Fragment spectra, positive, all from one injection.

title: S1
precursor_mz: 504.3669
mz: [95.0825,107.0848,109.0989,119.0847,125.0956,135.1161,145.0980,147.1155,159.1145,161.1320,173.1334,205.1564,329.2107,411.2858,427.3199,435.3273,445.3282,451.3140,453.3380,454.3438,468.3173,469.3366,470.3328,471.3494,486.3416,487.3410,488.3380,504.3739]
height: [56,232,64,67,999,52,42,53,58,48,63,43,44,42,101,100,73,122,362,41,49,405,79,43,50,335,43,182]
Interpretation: C30H50NO5+; most likely C30H46O5 as [M+NH4]+. No structure assigned. A better scan would help confirm this. Retention 427 s.
Peak formulas, by exact mass: m/z 107.0848 C8H11+; m/z 119.0847 C9H11+; m/z 125.0956 C8H13O+; m/z 135.1161 C10H15+; m/z 147.1155 C11H15+; m/z 173.1334 C13H17+; m/z 205.1564 C14H21O+; m/z 329.2107 C21H29O3+; m/z 411.2858 C27H39O3+ loss of C3H11NO2; m/z 427.3199 C28H43O3+ loss of C2H7NO2; m/z 445.3282 C28H45O4+ loss of C2H5NO; m/z 487.3410 C30H47O5+ loss of NH3; m/z 488.3380 C29H46NO5+ loss of CH4

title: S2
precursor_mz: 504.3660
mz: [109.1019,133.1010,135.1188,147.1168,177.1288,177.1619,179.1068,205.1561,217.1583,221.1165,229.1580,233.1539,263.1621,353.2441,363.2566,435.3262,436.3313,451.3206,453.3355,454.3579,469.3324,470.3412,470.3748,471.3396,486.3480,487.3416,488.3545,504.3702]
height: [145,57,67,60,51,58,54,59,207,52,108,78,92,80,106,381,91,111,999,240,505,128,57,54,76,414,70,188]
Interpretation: C30H50NO5+; most likely C30H46O5 as [M+NH4]+. No structure assigned. A better scan would help confirm this. Retention 442 s.
Peak formulas, by exact mass: m/z 109.1019 C8H13+; m/z 147.1168 C11H15+; m/z 177.1288 C12H17O+; m/z 177.1619 C13H21+; m/z 179.1068 C11H15O2+; m/z 205.1561 C14H21O+; m/z 217.1583 C15H21O+; m/z 221.1165 C13H17O3+; m/z 229.1580 C16H21O+; m/z 233.1539 C15H21O2+; m/z 263.1621 C16H23O3+; m/z 363.2566 C22H35O4+; m/z 451.3206 C30H43O3+ loss of 2 H2O + NH3; m/z 469.3324 C30H45O4+ loss of H2O + NH3; m/z 487.3416 C30H47O5+ loss of NH3; m/z 504.3702 precursor

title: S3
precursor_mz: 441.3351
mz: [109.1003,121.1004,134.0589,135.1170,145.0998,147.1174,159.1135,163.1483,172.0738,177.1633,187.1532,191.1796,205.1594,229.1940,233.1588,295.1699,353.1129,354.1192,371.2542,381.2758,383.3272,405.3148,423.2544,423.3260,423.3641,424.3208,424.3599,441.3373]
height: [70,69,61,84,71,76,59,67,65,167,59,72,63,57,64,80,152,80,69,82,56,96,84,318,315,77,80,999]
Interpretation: Best ion formula, uncertain: C29H45O3+. Retention 441 s.
Peak formulas, by exact mass: m/z 109.1003 C8H13+; m/z 135.1170 C10H15+; m/z 145.0998 C11H13+; m/z 147.1174 C11H15+; m/z 163.1483 C12H19+; m/z 177.1633 C13H21+; m/z 191.1796 C14H23+; m/z 205.1594 C14H21O+; m/z 229.1940 C17H25+; m/z 371.2542 C24H35O3+ loss of C5H10; m/z 381.2758 C26H37O2+ loss of C3H8O; m/z 383.3272 C27H43O+ loss of C2H2O2; m/z 405.3148 C29H41O+ loss of 2 H2O; m/z 423.3260 C29H43O2+ loss of H2O; m/z 441.3373 precursor

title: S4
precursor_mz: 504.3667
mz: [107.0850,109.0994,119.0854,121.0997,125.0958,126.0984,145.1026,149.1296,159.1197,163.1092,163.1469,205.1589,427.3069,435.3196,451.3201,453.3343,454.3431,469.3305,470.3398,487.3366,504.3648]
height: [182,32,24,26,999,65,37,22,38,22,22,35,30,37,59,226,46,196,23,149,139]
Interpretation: C30H50NO5+; most likely C30H46O5 as [M+NH4]+. No structure assigned. Retention 424 s.
Peak formulas, by exact mass: m/z 107.0850 C8H11+; m/z 125.0958 C8H13O+; m/z 451.3201 C30H43O3+ loss of 2 H2O + NH3; m/z 469.3305 C30H45O4+ loss of H2O + NH3; m/z 487.3366 C30H47O5+ loss of NH3; m/z 504.3648 precursor

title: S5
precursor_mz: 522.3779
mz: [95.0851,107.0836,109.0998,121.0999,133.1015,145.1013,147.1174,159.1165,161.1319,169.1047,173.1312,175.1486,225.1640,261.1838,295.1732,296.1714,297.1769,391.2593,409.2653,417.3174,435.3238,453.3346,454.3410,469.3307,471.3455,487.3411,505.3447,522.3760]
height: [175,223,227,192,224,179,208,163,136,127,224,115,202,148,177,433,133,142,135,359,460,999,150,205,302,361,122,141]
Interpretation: Best ion formula, uncertain: C30H52NO6+. Retention 425 s.
Peak formulas, by exact mass: m/z 95.0851 C7H11+; m/z 107.0836 C8H11+; m/z 109.0998 C8H13+; m/z 145.1013 C11H13+; m/z 147.1174 C11H15+; m/z 159.1165 C12H15+; m/z 173.1312 C13H17+; m/z 175.1486 C13H19+; m/z 225.1640 C17H21+; m/z 261.1838 C17H25O2+; m/z 391.2593 C27H35O2+; m/z 417.3174 C23H45O6+; m/z 469.3307 C30H45O4+ loss of 2 H2O + NH3; m/z 487.3411 C30H47O5+ loss of H2O + NH3; m/z 522.3760 precursor

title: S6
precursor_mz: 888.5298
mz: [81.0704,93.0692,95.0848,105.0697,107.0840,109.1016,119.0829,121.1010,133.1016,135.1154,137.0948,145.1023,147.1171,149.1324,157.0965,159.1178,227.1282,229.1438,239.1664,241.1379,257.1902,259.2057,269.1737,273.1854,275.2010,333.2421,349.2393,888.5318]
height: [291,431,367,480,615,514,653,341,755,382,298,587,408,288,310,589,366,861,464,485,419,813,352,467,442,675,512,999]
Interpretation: Low-mass fragments fit 109.1016 C8H13+, 81.0704 C6H9+. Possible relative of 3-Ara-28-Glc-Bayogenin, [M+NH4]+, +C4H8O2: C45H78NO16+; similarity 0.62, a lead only. Retention 425 s.

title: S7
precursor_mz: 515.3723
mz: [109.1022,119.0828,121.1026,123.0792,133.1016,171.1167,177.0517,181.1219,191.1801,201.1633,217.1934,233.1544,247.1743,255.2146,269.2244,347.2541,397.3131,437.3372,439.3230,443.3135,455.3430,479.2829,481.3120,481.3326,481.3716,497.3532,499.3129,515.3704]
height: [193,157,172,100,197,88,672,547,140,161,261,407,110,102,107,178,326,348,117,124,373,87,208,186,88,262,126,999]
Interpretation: Best ion formula, uncertain: C32H51O5+. Retention 439 s.
Peak formulas, by exact mass: m/z 109.1022 C8H13+; m/z 123.0792 C8H11O+; m/z 171.1167 C13H15+; m/z 181.1219 C11H17O2+; m/z 191.1801 C14H23+; m/z 201.1633 C15H21+; m/z 217.1934 C16H25+; m/z 233.1544 C15H21O2+; m/z 269.2244 C20H29+; m/z 347.2541 C22H35O3+; m/z 397.3131 C27H41O2+; m/z 437.3372 C30H45O2+ loss of C2H6O3; m/z 439.3230 C29H43O3+ loss of C3H8O2; m/z 443.3135 C28H43O4+ loss of C4H8O; m/z 481.3326 C31H45O4+ loss of CH6O; m/z 515.3704 precursor

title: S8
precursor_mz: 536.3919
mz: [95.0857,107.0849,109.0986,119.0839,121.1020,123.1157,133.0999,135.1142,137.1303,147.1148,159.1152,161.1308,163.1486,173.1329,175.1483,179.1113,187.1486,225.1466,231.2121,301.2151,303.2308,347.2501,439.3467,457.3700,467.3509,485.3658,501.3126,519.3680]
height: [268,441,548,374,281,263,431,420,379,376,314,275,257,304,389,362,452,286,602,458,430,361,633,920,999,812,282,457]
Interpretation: Ion formula C31H54NO6+; adduct and structure open. Retention 433 s.
Peak formulas, by exact mass: m/z 95.0857 C7H11+; m/z 107.0849 C8H11+; m/z 119.0839 C9H11+; m/z 123.1157 C9H15+; m/z 147.1148 C11H15+; m/z 159.1152 C12H15+; m/z 163.1486 C12H19+; m/z 173.1329 C13H17+; m/z 175.1483 C13H19+; m/z 187.1486 C14H19+; m/z 225.1466 C13H21O3+; m/z 231.2121 C17H27+; m/z 301.2151 C20H29O2+; m/z 303.2308 C20H31O2+; m/z 457.3700 C30H49O3+ loss of CH5NO3; m/z 519.3680 C31H51O6+ loss of NH3

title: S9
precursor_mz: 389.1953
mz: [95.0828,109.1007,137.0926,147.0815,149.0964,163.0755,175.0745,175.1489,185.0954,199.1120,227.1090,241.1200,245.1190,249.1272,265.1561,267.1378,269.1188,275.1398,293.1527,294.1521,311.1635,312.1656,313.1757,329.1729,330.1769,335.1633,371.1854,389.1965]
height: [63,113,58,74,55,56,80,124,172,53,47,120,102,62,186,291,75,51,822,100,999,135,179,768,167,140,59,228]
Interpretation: C22H29O6+; most likely C22H28O6 as [M+H]+. No structure assigned. Class: Prenol lipids. Retention 433 s.
Peak formulas, by exact mass: m/z 109.1007 C8H13+; m/z 147.0815 C10H11O+; m/z 149.0964 C10H13O+; m/z 163.0755 C10H11O2+; m/z 175.0745 C11H11O2+; m/z 175.1489 C13H19+; m/z 185.0954 C13H13O+; m/z 199.1120 C14H15O+; m/z 241.1200 C16H17O2+; m/z 245.1190 C15H17O3+; m/z 265.1561 C19H21O+; m/z 267.1378 C18H19O2+; m/z 269.1188 C17H17O3+; m/z 275.1398 C20H19O+; m/z 293.1527 C20H21O2+ loss of C2H8O4; m/z 311.1635 C20H23O3+ loss of C2H6O3; m/z 313.1757 C20H25O3+ loss of C2H4O3; m/z 329.1729 C20H25O4+ loss of C2H4O2; m/z 335.1633 C22H23O3+ loss of 3 H2O; m/z 371.1854 C22H27O5+ loss of H2O; m/z 389.1965 precursor

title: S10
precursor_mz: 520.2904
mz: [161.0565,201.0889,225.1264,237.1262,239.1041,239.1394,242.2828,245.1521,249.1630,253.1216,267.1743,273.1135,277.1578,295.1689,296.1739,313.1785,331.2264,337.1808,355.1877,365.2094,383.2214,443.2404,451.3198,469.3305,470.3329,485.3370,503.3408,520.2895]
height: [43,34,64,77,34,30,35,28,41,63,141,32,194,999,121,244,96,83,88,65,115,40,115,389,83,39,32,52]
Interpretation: C28H42NO8+; most likely C28H38O8 as [M+NH4]+. No structure assigned. Retention 431 s.
Peak formulas, by exact mass: m/z 225.1264 C16H17O+; m/z 237.1262 C17H17O+; m/z 249.1630 C19H21+; m/z 253.1216 C17H17O2+; m/z 267.1743 C19H23O+; m/z 277.1578 C20H21O+; m/z 295.1689 C20H23O2+; m/z 313.1785 C20H25O3+; m/z 331.2264 C21H31O3+; m/z 355.1877 C22H27O4+; m/z 383.2214 C24H31O4+; m/z 443.2404 C26H35O6+ loss of C2H7NO2; m/z 520.2895 precursor

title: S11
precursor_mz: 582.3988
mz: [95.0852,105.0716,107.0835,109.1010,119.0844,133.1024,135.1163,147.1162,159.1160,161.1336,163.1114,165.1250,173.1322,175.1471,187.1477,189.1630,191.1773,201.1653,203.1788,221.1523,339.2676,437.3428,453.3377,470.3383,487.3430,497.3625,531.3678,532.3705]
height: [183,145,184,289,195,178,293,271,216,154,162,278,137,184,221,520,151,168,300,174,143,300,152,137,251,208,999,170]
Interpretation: Ranked ion formulas (unconfirmed): C32H56NO8+ 0.55. Under C32H56NO8+: fragment formulas: 487.3430 C30H47O5+, 221.1523 C14H21O2+, 203.1788 C15H23+, 201.1653 C15H21+, 191.1773 C14H23+, 189.1630 C14H21+, 187.1477 C14H19+, 175.1471 C13H19+, 173.1322 C13H17+, 163.1114 C11H15O+, 159.1160 C12H15+, 147.1162 C11H15+, 135.1163 C10H15+, 119.0844 C9H11+, 109.1010 C8H13+, 107.0835 C8H11+, 105.0716 C8H9+, 95.0852 C7H11+. Retention 436 s.

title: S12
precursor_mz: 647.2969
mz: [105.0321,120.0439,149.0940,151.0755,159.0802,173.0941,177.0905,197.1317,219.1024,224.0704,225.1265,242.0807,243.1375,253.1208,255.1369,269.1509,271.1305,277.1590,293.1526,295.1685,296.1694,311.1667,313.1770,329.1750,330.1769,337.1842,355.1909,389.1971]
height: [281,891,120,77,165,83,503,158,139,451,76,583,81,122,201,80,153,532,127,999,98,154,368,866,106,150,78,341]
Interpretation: C36H43N2O9+; most likely C36H39NO9 as [M+NH4]+. No structure assigned. A better scan would help confirm this. Retention 442 s.
Peak formulas, by exact mass: m/z 105.0321 C7H5O+; m/z 120.0439 C7H6NO+; m/z 149.0940 C10H13O+; m/z 151.0755 C9H11O2+; m/z 159.0802 C11H11O+; m/z 173.0941 C12H13O+; m/z 177.0905 C11H13O2+; m/z 197.1317 C15H17+; m/z 219.1024 C13H15O3+; m/z 224.0704 C14H10NO2+; m/z 225.1265 C16H17O+; m/z 242.0807 C14H12NO3+; m/z 243.1375 C16H19O2+; m/z 255.1369 C17H19O2+; m/z 277.1590 C20H21O+; m/z 293.1526 C20H21O2+; m/z 295.1685 C20H23O2+; m/z 329.1750 C20H25O4+; m/z 337.1842 C15H29O8+; m/z 355.1909 C22H27O4+

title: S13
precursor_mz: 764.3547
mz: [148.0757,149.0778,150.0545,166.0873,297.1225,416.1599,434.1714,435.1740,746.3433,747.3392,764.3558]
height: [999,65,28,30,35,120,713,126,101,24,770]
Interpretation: C44H50N3O9+; most likely C44H49N3O9 as [M+H]+. No structure assigned. Retention 436 s.
Peak formulas, by exact mass: m/z 148.0757 C9H10NO+; m/z 746.3433 C44H48N3O8+ loss of H2O; m/z 764.3558 precursor

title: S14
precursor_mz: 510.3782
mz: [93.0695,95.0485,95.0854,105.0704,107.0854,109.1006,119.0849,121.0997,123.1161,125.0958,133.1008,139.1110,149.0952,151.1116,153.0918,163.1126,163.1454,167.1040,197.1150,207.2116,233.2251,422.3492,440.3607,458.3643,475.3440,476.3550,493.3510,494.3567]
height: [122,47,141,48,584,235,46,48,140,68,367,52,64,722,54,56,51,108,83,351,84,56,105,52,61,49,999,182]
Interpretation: Best ion formula, uncertain: C29H52NO6+. Retention 428 s.
Peak formulas, by exact mass: m/z 93.0695 C7H9+; m/z 95.0485 C6H7O+; m/z 95.0854 C7H11+; m/z 105.0704 C8H9+; m/z 107.0854 C8H11+; m/z 109.1006 C8H13+; m/z 119.0849 C9H11+; m/z 123.1161 C9H15+; m/z 125.0958 C8H13O+; m/z 139.1110 C9H15O+; m/z 149.0952 C10H13O+; m/z 151.1116 C10H15O+; m/z 153.0918 C9H13O2+; m/z 163.1126 C11H15O+; m/z 197.1150 C11H17O3+; m/z 207.2116 C15H27+; m/z 233.2251 C17H29+; m/z 422.3492 C22H48NO6+ loss of C7H4; m/z 475.3440 C29H47O5+ loss of H2O + NH3; m/z 493.3510 C29H49O6+ loss of NH3

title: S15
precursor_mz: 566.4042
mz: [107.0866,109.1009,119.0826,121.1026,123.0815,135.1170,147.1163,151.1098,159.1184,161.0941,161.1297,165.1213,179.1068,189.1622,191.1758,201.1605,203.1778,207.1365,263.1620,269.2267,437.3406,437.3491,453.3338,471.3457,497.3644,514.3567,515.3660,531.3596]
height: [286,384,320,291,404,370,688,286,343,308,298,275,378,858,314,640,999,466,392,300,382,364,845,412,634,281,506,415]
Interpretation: Low-mass fragments fit 165.1213 C6H17N2O3+, 135.1170 C10H15+, 107.0866 C8H11+. Retention 440 s.

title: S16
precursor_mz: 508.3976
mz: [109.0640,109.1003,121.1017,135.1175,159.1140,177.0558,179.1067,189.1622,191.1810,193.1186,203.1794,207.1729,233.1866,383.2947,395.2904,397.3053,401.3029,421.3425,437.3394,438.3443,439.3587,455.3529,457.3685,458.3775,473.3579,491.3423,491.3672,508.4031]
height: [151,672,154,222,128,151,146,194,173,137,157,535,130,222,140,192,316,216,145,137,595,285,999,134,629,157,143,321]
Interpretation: C30H54NO5+; most likely C30H50O5 as [M+NH4]+. No structure assigned. Retention 438 s.
Peak formulas, by exact mass: m/z 109.0640 C7H9O+; m/z 109.1003 C8H13+; m/z 135.1175 C10H15+; m/z 177.0558 C10H9O3+; m/z 179.1067 C11H15O2+; m/z 189.1622 C14H21+; m/z 191.1810 C14H23+; m/z 203.1794 C15H23+; m/z 207.1729 C14H23O+; m/z 395.2904 C27H39O2+; m/z 397.3053 C27H41O2+; m/z 437.3394 C30H45O2+ loss of H9NO3; m/z 455.3529 C30H47O3+ loss of 2 H2O + NH3; m/z 473.3579 C30H49O4+ loss of H2O + NH3; m/z 491.3672 C30H51O5+ loss of NH3; m/z 508.4031 precursor

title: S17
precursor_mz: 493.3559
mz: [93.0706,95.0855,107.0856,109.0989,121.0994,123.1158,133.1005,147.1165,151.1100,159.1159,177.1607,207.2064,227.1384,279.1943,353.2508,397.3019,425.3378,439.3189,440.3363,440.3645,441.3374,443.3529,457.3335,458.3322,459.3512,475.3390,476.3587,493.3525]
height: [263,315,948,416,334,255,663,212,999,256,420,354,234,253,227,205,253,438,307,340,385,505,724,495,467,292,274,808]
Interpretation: Losses from the precursor: 2 H2O to 457.3335. Low-mass fragments fit 93.0706 C7H9+. Retention 428 s.

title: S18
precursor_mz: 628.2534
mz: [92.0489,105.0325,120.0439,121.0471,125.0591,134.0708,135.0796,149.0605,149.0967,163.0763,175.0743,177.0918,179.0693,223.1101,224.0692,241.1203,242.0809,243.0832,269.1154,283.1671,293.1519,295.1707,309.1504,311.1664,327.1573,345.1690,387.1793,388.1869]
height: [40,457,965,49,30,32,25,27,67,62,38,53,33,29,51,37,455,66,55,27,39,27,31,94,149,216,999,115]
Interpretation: Ranked ion formulas (unconfirmed): C36H38NO9+ 0.16. Retention 425 s.

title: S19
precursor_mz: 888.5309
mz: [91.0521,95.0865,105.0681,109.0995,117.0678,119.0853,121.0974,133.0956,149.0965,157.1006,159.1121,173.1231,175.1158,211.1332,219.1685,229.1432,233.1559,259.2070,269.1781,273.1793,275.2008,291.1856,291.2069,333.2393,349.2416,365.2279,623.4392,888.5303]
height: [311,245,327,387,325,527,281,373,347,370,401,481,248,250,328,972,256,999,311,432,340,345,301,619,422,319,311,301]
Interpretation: Best ion formula, uncertain: C45H78NO16+. Retention 439 s.
Peak formulas, by exact mass: m/z 95.0865 C7H11+; m/z 105.0681 C8H9+; m/z 109.0995 C8H13+; m/z 117.0678 C9H9+; m/z 119.0853 C9H11+; m/z 149.0965 C10H13O+; m/z 157.1006 C12H13+; m/z 211.1332 C12H19O3+; m/z 229.1432 C12H21O4+; m/z 233.1559 C15H21O2+; m/z 259.2070 C18H27O+; m/z 275.2008 C18H27O2+; m/z 291.2069 C22H27+; m/z 333.2393 C21H33O3+; m/z 623.4392 C32H63O11+; m/z 888.5303 precursor

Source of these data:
Organism: Euphorbia milii
MS platform: Maxis II q-TOF
Preparation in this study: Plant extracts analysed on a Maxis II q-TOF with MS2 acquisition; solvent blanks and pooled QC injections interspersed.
Dataset: Various plant parts
Keywords: Euphorbia, LC-MS
Repository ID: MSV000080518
